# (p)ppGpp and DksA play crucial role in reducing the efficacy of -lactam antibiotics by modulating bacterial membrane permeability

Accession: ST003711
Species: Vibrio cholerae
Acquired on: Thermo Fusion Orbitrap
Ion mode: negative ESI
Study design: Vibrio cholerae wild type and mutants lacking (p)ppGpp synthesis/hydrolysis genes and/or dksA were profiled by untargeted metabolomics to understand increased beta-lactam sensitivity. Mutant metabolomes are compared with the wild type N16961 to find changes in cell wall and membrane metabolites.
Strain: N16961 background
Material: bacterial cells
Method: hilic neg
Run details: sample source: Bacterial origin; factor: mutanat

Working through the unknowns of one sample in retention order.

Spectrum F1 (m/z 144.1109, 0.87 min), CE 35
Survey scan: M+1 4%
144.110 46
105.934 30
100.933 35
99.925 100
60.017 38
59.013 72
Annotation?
Composition C8H15O2-; not identified further. What was isolated is the M+1 isotope of that ion.

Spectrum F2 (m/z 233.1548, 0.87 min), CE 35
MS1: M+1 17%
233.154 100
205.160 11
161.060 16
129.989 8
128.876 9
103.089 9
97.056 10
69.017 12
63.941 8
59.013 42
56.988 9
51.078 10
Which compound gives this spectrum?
Composition C15H21O2-; not identified further.

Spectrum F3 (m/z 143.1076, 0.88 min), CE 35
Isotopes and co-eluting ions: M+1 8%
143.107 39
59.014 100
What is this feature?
C8H15O2-; most likely C8H16O2 as [M-H]-. No structure assigned. Confidence 0.81.
Possible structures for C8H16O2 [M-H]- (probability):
  Hexyl acetate, CCCCCCOC(C)=O, p=0.25
  not listed, p=0.75
Peaks:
  143.107 precursor
  59.014 C2H3O2- (C6H12 lost)

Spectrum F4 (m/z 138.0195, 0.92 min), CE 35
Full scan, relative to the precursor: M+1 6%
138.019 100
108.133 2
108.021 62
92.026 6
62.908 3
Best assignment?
C6H4NO3-; most likely C6H5NO3 as [M-H]-. No structure assigned.

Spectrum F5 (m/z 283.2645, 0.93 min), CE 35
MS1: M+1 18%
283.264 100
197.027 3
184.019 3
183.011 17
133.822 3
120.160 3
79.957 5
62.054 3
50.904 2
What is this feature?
Composition C18H35O2-; not identified further. A better scan would help confirm this.

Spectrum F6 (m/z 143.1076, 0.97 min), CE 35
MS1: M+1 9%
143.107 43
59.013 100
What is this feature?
C8H15O2-; most likely C8H16O2 as [M-H]-. No structure assigned. Confidence 0.90.
Possible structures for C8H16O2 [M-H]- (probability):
  Hexyl acetate, CCCCCCOC(C)=O, p=0.25
  not listed, p=0.75
Peaks:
  143.107 precursor
  59.013 C2H3O2- (C6H12 lost)

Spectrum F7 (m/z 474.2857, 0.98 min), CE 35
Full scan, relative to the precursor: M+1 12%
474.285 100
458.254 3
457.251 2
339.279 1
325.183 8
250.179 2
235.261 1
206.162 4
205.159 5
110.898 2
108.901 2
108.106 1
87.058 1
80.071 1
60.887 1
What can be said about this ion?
Tentative composition C27H40NO6-. A better scan would help confirm this.

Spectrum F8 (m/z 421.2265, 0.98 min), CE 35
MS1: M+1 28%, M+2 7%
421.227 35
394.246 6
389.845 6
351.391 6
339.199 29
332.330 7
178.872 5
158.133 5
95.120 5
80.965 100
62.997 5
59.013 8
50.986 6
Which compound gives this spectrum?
C20H37O7S-; most likely C20H38O7S as [M-H]-. No structure assigned. A better scan would help confirm this. Confidence 0.91.
Possible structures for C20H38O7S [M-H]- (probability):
  2-hexadecyl-3-sulfobutanedioic acid, CCCCCCCCCCCCCCCCC(C(=O)O)C(C(=O)O)S(=O)(=O)O, p=0.14
  2,3-bis(2-ethylhexyl)-2-sulfobutanedioic acid, CCCCC(CC)CC(C(=O)O)C(CC(CC)CCCC)(C(=O)O)S(=O)(=O)O, p=0.09
  2,3-dioctyl-2-sulfobutanedioic acid, CCCCCCCCC(C(=O)O)C(CCCCCCCC)(C(=O)O)S(=O)(=O)O, p=0.04
  Docusate, CCCCC(CC)COC(=O)CC(C(=O)OCC(CC)CCCC)S(=O)(=O)O, p=0.04
  2,2-bis(2-ethylhexyl)-3-sulfobutanedioic acid, CCCCC(CC)CC(CC(CC)CCCC)(C(=O)O)C(C(=O)O)S(=O)(=O)O, p=0.04
  not listed, p=0.65
Peaks:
  421.227 precursor
  339.199 C19H31O3S- (CH6O4 lost)
  80.965 HO3S-
  59.013 C2H3O2-

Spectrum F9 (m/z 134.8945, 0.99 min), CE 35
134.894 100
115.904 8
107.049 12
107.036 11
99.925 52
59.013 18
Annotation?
No formula scored well. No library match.

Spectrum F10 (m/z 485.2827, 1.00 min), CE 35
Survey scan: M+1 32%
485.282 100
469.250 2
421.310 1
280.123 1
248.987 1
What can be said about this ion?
Tentatively CC(C)(C)c1cc2c(c(C(C)(C)C)c1)OP(=O)(O)Oc1c(cc(C(C)(C)C)cc1C(C)(C)C)C2 (C29H43O4P, [M-H]-). Confidence 0.52.
Possible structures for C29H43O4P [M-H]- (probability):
  CC(C)(C)c1cc2c(c(C(C)(C)C)c1)OP(=O)(O)Oc1c(cc(C(C)(C)C)cc1C(C)(C)C)C2, p=0.52
  not listed, p=0.48
Peaks:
  485.282 precursor
  469.250 C28H38O4P- (CH4 lost)
  280.123 C15H21O3P-•

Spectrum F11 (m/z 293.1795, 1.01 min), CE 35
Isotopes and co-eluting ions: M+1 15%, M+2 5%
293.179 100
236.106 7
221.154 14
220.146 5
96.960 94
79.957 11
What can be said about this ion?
C14H29O4S-; most likely C14H30O4S as [M-H]-. No structure assigned. Confidence 0.99.
Possible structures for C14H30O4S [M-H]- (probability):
  Myristyl sulfate, CCCCCCCCCCCCCCOS(=O)(=O)O, p=0.30
  sodium-tetradecyl-sulfate, CCCCC(CC)CCC(CC(C)C)OS(=O)(=O)O, p=0.11
  not listed, p=0.59
Peaks:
  293.179 precursor
  221.154 C14H21O2- (H8O2S lost)
  96.960 HO4S-

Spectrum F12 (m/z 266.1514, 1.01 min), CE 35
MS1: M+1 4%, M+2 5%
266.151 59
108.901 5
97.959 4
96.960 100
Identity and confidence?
[M-H]- of C12H26O4S; probably Dodecyl sulfate, CCCCCCCCCCCCOS(=O)(=O)O or a near isomer. Likely class: Organic sulfuric acids and derivatives. What was isolated is the M+1 isotope of that ion. Confidence 0.85.

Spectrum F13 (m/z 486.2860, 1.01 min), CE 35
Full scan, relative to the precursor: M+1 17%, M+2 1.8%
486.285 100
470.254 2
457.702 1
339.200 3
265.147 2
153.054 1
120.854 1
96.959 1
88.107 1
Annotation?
Tentative composition C29H42O4P-. What was isolated is the M+1 isotope of that ion.

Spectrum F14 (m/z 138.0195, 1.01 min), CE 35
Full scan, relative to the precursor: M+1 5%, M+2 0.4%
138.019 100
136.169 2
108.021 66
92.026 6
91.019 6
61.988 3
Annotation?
C6H4NO3-; most likely C6H5NO3 as [M-H]-. No structure assigned.

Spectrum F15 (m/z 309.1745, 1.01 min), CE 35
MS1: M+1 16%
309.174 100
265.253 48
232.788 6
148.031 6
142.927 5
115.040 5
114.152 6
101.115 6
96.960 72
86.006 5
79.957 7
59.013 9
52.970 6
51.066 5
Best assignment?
[M-H]- of C14H30O5S; probably C12-ae1s (tentative), CCCCCCCCCCCCOCCOS(=O)(=O)O or a near isomer. Likely class: Organic sulfuric acids and derivatives. A better scan would help confirm this. Confidence 0.76.
Possible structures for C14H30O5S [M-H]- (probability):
  C12-ae1s (tentative), CCCCCCCCCCCCOCCOS(=O)(=O)O, p=0.76
  not listed, p=0.24
Peaks:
  309.174 precursor
  115.040 C5H7O3-
  96.960 HO4S-
  59.013 C2H3O2-

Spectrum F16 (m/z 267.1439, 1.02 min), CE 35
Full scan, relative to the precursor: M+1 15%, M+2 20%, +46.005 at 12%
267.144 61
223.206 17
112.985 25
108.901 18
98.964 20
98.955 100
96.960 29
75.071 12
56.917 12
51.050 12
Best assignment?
Tentative composition C12H25O4S-. What was isolated is the M+2 isotope of that ion.

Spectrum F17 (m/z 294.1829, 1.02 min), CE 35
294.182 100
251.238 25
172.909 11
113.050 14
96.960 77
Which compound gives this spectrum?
C14H29O4S-; most likely C14H30O4S as [M-H]-. No structure assigned. What was isolated is the M+1 isotope of that ion. Confidence 0.86.

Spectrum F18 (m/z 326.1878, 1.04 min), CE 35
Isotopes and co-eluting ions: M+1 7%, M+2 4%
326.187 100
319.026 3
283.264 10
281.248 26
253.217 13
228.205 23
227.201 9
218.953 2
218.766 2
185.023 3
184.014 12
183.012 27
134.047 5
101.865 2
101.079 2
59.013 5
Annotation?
Composition C18H29O3S-; not identified further. What was isolated is the M+1 isotope of that ion.

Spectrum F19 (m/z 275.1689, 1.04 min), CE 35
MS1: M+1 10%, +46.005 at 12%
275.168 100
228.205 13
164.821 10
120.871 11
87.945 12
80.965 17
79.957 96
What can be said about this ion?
Tentatively tetradec-1-ene-1-sulfonic acid, CCCCCCCCCCCCC=CS(=O)(=O)O or a related isomer (C14H28O3S, [M-H]-). A better scan would help confirm this. Confidence 0.51.
Possible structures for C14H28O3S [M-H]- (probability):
  tetradec-1-ene-1-sulfonic acid, CCCCCCCCCCCCC=CS(=O)(=O)O, p=0.40
  not listed, p=0.60
Peaks:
  275.168 precursor
  80.965 HO3S-

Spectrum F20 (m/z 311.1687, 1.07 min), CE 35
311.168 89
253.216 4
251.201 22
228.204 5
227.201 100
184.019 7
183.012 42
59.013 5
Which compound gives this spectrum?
Tentative composition C17H27O3S-. This spectrum alone may not be enough to confirm it. The spectrum may be mixed.

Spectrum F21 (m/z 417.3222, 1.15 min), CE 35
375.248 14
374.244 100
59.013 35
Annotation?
Composition C23H45O6-; not identified further. A better scan would help confirm this. Much of the strong signal is not assigned to this ion. The spectrum may be mixed.

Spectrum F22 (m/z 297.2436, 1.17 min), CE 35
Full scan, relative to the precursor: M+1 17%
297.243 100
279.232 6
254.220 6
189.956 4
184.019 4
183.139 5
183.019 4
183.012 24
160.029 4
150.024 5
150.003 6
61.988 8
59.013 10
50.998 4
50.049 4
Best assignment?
Composition C18H33O3-; not identified further.
